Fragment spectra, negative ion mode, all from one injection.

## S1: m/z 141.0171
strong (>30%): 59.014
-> Ion formula probably C4H6NaO4-. Another ion of the same compound would help confirm this. tR 1027 s. Energy setting: 77.
Peaks: 59.014 = C2H3O2-

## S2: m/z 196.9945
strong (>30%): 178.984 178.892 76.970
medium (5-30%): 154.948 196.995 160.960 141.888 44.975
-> Likely inorganic or metal-containing ion. tR 1025 s. Energy setting: 77.

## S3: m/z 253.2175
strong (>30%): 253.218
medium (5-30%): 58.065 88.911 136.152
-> The ion is C16H29O2-. tR 1025 s. Energy setting: 77.

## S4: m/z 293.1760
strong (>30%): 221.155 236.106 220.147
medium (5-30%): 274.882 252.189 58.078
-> Ranked ion formulas (unconfirmed): C17H25O4- 0.90. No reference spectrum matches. tR 1025 s. Energy setting: 77.

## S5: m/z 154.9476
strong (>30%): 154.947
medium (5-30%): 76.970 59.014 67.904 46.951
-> Likely inorganic or metal-containing ion. The spectrum may be mixed. tR 1026 s. Energy setting: 77.

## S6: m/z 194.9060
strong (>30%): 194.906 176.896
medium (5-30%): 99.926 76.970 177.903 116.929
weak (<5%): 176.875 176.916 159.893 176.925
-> Likely inorganic or metal-containing ion. tR 1027 s. Energy setting: 77.

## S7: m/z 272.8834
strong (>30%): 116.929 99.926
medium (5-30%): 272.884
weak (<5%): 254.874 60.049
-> Likely inorganic or metal-containing ion. A better scan would help confirm this. tR 1027 s. Energy setting: 77.

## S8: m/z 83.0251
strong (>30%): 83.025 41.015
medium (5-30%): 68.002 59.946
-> Likely formula C3H4N2O ([M-H]-, ion C3H3N2O-). tR 1027 s. Energy setting: 77.
Chance of each structure for C3H4N2O [M-H]-: 0.11 1,3-Dihydroimidazol-2-one, O=c1[nH]cc[nH]1; 0.89 not listed
Peaks: 83.025 = precursor; 68.002 = C2N2O-•

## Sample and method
Source: Escherichia coli
Instrument: Thermo Orbitrap Exploris 240
Preparation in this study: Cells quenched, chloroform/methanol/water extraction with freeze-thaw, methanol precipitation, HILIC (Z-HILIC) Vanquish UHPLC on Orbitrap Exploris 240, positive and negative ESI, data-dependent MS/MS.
Material: bacterial cell pellet
Dose: 4x MIC
Time: 0 h
Strain: clinical isolate
Dataset: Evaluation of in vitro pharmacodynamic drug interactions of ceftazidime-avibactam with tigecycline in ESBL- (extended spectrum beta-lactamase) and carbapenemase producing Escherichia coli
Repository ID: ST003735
